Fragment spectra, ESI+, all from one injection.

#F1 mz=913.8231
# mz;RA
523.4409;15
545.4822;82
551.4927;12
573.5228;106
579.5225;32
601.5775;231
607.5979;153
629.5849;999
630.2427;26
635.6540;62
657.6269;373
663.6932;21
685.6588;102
Best ion formula, uncertain: C57H110NaO6+. Elutes at 29.7 min.

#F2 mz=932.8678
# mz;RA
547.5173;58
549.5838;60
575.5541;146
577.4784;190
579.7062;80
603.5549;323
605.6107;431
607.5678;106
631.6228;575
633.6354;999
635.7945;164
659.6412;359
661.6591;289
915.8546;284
Best ion formula, uncertain: C59H114NO6+. Elutes at 29.2 min.

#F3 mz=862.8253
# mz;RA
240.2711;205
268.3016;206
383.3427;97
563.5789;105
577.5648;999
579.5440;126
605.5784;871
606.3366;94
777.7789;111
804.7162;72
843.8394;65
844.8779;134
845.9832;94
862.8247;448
Best ion formula, uncertain: C55H108NO5+. A better scan would help confirm this. Elutes at 29.3 min.

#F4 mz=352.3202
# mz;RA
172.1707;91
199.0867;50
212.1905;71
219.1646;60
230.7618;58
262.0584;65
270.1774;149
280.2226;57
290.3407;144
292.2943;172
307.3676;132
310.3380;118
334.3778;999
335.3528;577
Best ion formula, uncertain: C20H43NNaO2+. This ion alone may not settle the call. Some main peaks are unassigned, so the spectrum may be mixed. Elutes at 29.4 min.

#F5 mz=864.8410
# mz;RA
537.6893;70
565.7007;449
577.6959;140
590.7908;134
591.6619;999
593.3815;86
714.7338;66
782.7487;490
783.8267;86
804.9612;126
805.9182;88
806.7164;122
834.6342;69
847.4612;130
Best ion formula, uncertain: C55H110NO5+. A better scan would help confirm this. Elutes at 29.4 min.

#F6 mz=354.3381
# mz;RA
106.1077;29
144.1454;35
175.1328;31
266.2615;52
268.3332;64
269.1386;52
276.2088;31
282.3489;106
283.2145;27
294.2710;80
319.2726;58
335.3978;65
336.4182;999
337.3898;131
Best ion formula, uncertain: C22H44NO2+. A better scan would help confirm this. Some main peaks are unassigned, so the spectrum may be mixed. Elutes at 29.6 min.

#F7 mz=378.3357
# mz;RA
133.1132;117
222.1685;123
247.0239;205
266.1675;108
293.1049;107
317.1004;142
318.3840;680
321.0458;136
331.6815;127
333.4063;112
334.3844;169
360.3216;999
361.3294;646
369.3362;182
Best ion formula, uncertain: C22H45NNaO2+. This ion alone may not settle the call. Some main peaks are unassigned, so the spectrum may be mixed. Elutes at 29.6 min.

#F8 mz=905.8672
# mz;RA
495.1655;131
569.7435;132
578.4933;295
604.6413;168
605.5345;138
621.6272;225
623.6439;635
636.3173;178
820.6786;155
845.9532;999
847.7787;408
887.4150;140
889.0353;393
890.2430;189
Best ion formula, uncertain: C57H113N2O5+. This ion alone may not settle the call. Elutes at 29.5 min.

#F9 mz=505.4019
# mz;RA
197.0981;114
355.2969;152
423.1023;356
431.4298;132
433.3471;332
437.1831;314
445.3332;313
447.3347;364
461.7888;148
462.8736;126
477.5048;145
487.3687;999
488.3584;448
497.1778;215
Best ion formula, uncertain: C30H53N2O4+. Elutes at 29.7 min.

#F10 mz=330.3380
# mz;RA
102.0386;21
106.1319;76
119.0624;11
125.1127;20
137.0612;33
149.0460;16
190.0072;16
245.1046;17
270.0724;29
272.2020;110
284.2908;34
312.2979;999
Best ion formula, uncertain: C20H44NO2+. Some main peaks are unassigned, so the spectrum may be mixed. Elutes at 29.7 min.

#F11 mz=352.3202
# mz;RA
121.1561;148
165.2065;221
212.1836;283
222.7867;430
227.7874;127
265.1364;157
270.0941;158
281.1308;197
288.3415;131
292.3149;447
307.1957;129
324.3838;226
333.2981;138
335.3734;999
Best ion formula, uncertain: C20H43NNaO2+. This ion alone may not settle the call. Some main peaks are unassigned, so the spectrum may be mixed. Elutes at 29.7 min.

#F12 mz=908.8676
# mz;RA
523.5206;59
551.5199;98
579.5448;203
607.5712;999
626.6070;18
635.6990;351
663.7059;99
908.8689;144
The ion is C57H114NO6+. Elutes at 29.6 min.

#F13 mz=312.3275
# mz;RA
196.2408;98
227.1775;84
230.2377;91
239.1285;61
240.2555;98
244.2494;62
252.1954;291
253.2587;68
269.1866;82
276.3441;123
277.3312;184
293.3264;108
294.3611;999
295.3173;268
The ion is C20H42NO+. A better scan would help confirm this. Some main peaks are unassigned, so the spectrum may be mixed. Elutes at 29.8 min.

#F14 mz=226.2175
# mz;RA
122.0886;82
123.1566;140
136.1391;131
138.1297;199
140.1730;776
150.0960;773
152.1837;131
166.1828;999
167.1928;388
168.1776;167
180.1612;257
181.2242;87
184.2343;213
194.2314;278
Best ion formula, uncertain: C14H28NO+. A better scan would help confirm this. Some main peaks are unassigned, so the spectrum may be mixed. Elutes at 29.2 min.

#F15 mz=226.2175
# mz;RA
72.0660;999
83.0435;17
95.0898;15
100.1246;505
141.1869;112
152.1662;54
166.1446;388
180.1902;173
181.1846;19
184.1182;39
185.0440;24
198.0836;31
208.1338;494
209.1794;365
Best ion formula, uncertain: C14H28NO+. A better scan would help confirm this. Some main peaks are unassigned, so the spectrum may be mixed. Elutes at 29.7 min.

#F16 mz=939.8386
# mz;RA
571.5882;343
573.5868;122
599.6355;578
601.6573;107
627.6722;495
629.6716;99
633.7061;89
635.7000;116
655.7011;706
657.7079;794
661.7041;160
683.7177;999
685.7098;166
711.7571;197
Best ion formula, uncertain: C59H112NaO6+. A better scan would help confirm this. Elutes at 29.6 min.

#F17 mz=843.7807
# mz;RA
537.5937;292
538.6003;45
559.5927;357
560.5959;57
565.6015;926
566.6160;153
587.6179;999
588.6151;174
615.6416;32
Best ion formula, uncertain: C53H104NaO5+. This ion alone may not settle the call. Elutes at 29.5 min.

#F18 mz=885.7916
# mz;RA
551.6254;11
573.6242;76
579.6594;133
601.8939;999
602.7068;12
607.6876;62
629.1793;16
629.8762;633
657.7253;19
The ion is C55H106NaO6+. A better scan would help confirm this. Some main peaks are unassigned, so the spectrum may be mixed. Elutes at 29.2 min.

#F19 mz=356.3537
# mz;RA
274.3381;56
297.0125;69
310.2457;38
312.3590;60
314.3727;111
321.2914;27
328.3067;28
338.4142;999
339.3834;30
The ion is C22H46NO2+. A better scan would help confirm this. Some main peaks are unassigned, so the spectrum may be mixed. Elutes at 29.7 min.

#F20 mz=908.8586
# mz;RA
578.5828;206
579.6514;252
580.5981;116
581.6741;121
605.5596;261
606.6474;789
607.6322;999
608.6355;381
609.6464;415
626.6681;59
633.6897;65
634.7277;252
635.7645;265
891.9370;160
The ion is C57H112NO6+. The selected precursor is its M+2 isotope peak. Elutes at 29.2 min.

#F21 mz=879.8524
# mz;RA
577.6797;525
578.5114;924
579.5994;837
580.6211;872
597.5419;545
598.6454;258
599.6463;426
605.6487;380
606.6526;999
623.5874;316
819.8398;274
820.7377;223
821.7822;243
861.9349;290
Best ion formula, uncertain: C55H111N2O5+. This ion alone may not settle the call. Elutes at 29.5 min.

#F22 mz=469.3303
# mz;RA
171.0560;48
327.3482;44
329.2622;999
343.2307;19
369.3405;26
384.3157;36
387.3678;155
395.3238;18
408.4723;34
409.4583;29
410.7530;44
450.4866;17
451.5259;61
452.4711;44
Best ion formula, uncertain: C28H46NaO4+. A better scan would help confirm this. Some main peaks are unassigned, so the spectrum may be mixed. Elutes at 29.6 min.

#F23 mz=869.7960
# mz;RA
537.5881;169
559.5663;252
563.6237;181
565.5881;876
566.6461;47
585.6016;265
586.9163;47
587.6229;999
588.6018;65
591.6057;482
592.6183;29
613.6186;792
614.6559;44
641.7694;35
Best ion formula, uncertain: C55H106NaO5+. This ion alone may not settle the call. Elutes at 29.4 min.

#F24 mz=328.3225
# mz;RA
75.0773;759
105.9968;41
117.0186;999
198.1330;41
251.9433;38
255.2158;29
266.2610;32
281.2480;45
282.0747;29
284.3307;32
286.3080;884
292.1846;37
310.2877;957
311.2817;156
The ion is C20H42NO2+. Elutes at 29.7 min.

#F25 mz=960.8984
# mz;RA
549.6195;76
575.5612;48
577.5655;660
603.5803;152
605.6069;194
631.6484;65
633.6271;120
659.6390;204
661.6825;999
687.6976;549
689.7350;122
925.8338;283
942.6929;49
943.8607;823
Best ion formula, uncertain: C61H118NO6+. Elutes at 29.5 min.

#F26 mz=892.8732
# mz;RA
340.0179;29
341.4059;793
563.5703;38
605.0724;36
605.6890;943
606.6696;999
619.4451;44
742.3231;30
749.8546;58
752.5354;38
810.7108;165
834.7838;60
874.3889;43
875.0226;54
Best ion formula, uncertain: C57H114NO5+. Elutes at 29.9 min.

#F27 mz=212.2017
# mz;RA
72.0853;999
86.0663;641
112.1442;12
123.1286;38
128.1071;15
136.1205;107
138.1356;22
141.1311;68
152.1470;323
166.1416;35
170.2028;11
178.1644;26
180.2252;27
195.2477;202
Best ion formula, uncertain: C13H26NO+. Some main peaks are unassigned, so the spectrum may be mixed. Elutes at 29.3 min.

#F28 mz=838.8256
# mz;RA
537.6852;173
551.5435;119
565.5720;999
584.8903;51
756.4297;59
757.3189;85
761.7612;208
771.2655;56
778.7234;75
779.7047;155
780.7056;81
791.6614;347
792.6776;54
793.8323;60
Best ion formula, uncertain: C53H108NO5+. Elutes at 29.5 min.

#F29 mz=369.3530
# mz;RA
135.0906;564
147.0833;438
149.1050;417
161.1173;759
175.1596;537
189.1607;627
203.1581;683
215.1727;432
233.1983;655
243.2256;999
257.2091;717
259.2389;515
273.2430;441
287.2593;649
The ion is C27H45+. A better scan would help confirm this. Some main peaks are unassigned, so the spectrum may be mixed. Elutes at 29.7 min.

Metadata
Organism: Homo sapiens
Instrument: LTQ Orbitrap Velos
Preparation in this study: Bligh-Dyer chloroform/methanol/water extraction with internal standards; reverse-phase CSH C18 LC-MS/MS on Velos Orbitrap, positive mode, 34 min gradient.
Time: 48 h
Material: cells
Treatment: viral protein orf8 plasmid
Strain: HEK293T
Project: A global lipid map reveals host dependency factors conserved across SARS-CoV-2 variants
